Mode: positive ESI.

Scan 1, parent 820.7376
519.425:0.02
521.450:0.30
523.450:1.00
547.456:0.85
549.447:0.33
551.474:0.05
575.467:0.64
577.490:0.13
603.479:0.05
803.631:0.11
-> Composition C51H98NO6+; not identified further. This scan alone may not settle the call. Much of the strong signal is not assigned to this ion. Observed at 27.2 min.

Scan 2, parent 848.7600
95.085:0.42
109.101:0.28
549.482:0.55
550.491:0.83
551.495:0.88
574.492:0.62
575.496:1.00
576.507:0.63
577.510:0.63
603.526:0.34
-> Composition C53H100NO6+; not identified further. The selected precursor is its M+2 isotope peak. Observed at 27.2 min.

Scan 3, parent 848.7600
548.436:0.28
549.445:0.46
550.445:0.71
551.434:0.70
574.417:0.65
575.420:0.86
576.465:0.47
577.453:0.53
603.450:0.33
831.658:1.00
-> Tentative composition C53H100NO6+. The selected precursor is its M+2 isotope peak. Observed at 27.2 min.

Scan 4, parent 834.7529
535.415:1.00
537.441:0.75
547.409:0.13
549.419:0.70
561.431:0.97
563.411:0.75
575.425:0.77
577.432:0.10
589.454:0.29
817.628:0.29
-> Tentative composition C52H100NO6+. Much of the strong signal is not assigned to this ion. Observed at 27.4 min.

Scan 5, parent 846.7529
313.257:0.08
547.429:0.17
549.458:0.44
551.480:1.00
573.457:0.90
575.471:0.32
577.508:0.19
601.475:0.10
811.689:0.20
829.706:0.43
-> Tentative composition C53H100NO6+. Much of the strong signal is not assigned to this ion. Observed at 27.4 min.

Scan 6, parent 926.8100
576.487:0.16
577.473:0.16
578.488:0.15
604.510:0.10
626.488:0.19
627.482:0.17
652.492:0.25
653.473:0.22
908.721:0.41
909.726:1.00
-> Tentative composition C59H106NO6+. The selected precursor is its M+2 isotope peak. Observed at 27.4 min.

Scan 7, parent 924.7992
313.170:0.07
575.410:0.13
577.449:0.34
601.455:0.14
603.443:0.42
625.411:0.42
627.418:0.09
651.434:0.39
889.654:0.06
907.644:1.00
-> Composition C59H106NO6+; not identified further. This scan alone may not settle the call. Much of the strong signal is not assigned to this ion. Observed at 27.5 min.

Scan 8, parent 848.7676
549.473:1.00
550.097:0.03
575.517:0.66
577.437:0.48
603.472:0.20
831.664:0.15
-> Tentative composition C53H102NO6+. Observed at 27.5 min.

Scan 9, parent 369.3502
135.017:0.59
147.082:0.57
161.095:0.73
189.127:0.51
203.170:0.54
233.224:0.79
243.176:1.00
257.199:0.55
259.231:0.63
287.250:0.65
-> Composition C27H45+; not identified further. This scan alone may not settle the call. Much of the strong signal is not assigned to this ion. Observed at 27.5 min.

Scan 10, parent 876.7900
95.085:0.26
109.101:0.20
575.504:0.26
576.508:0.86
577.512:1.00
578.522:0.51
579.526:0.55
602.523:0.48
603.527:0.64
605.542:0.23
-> Tentative composition C55H104NO6+. The selected precursor is its M+2 isotope peak. Observed at 27.6 min.

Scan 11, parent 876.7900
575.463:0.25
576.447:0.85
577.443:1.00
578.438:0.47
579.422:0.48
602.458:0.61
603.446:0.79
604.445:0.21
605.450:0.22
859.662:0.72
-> Tentative composition C55H104NO6+. The selected precursor is its M+2 isotope peak. Observed at 27.6 min.

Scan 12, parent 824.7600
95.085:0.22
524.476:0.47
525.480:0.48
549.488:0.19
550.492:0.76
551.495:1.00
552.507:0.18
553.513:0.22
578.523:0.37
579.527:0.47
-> Tentative composition C51H100NO6+. The selected precursor is its M+2 isotope peak. Observed at 27.6 min.

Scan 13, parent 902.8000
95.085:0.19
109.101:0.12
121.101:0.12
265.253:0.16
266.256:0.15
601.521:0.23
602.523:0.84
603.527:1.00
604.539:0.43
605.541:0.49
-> Small ions: 121.101 C9H13+, 109.101 C8H13+, 95.085 C7H11+. No confident formula. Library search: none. Observed at 27.6 min.

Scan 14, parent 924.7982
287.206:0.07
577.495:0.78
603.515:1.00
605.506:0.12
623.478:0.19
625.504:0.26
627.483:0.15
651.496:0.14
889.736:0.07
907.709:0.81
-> Composition C59H106NO6+; not identified further. This scan alone may not settle the call. Much of the strong signal is not assigned to this ion. Observed at 27.6 min.

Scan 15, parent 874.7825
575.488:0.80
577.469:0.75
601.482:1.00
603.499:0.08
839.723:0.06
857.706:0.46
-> Composition C55H104NO6+; not identified further. This scan alone may not settle the call. Confidence 0.91. Observed at 27.7 min.

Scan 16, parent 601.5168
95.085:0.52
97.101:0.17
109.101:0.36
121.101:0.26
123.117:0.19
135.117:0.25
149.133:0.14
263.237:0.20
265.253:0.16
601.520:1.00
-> C39H69O4+; most likely C39H70O5 as [M+H-H2O]+. No structure assigned. Confidence 0.85. Observed at 27.7 min.

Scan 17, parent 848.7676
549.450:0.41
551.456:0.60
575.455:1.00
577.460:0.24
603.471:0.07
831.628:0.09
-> Tentative composition C53H102NO6+. Much of the strong signal is not assigned to this ion. Observed at 27.7 min.

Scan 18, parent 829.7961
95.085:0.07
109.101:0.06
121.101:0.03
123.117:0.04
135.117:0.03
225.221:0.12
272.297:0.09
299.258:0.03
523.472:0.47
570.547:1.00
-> Small ions: 109.101 C8H13+, 95.085 C7H11+. No confident formula. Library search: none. Observed at 27.7 min.

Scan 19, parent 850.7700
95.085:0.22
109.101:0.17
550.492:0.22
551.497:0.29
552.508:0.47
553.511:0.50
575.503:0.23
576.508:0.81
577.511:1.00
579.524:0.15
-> Small ions: 109.101 C8H13+, 95.085 C7H11+. No confident formula. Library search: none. Observed at 27.7 min.

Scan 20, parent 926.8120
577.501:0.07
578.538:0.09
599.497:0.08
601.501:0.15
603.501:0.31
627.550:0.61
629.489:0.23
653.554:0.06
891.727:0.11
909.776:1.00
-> Tentative composition C59H108NO6+. This scan alone may not settle the call. Observed at 27.7 min.

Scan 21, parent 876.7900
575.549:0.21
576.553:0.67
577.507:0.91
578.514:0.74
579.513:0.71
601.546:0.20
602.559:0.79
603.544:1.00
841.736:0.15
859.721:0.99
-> Tentative composition C55H104NO6+. The selected precursor is its M+2 isotope peak. Observed at 27.8 min.

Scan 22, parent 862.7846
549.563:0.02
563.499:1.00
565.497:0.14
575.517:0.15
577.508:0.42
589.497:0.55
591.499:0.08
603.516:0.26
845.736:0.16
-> Composition C54H104NO6+; not identified further. Observed at 27.8 min.

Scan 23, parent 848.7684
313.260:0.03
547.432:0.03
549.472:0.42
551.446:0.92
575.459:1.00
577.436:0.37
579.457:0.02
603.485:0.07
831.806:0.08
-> Tentative composition C53H102NO6+. This scan alone may not settle the call. Much of the strong signal is not assigned to this ion. Observed at 27.8 min.

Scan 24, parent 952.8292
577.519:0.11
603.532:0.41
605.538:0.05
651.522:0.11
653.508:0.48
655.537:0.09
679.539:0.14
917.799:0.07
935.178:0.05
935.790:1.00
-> Composition C61H110NO6+; not identified further. This scan alone may not settle the call. Observed at 27.9 min.

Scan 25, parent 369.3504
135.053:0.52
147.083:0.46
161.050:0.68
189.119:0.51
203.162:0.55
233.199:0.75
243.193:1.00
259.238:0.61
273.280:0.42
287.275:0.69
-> Tentative composition C27H45+. This scan alone may not settle the call. Much of the strong signal is not assigned to this ion. Observed at 27.9 min.

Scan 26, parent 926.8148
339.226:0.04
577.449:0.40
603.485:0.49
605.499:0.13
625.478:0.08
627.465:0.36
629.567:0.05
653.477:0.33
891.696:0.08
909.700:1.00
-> Tentative composition C59H108NO6+. Much of the strong signal is not assigned to this ion. Observed at 27.9 min.

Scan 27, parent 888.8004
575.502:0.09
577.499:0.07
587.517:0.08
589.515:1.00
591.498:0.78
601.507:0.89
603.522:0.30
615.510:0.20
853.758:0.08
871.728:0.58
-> Composition C56H106NO6+; not identified further. Confidence 0.92. Observed at 27.9 min.

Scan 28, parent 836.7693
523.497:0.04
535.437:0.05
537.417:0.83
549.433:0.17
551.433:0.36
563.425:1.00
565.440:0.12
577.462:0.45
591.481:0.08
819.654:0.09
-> Tentative composition C52H102NO6+. This scan alone may not settle the call. Much of the strong signal is not assigned to this ion. Observed at 27.9 min.

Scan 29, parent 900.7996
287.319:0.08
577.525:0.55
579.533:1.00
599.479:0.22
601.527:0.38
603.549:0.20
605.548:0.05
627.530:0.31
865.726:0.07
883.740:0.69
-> Composition C57H106NO6+; not identified further. Observed at 28.0 min.

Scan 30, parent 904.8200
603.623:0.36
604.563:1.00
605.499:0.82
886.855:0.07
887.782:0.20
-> Tentative composition C57H108NO6+. The selected precursor is its M+2 isotope peak. Observed at 28.0 min.

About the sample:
Mass spectrometer: LTQ Velos ETD
Method: LC-MS/MS lipidomics positive mode
Run type: pooled QC
Data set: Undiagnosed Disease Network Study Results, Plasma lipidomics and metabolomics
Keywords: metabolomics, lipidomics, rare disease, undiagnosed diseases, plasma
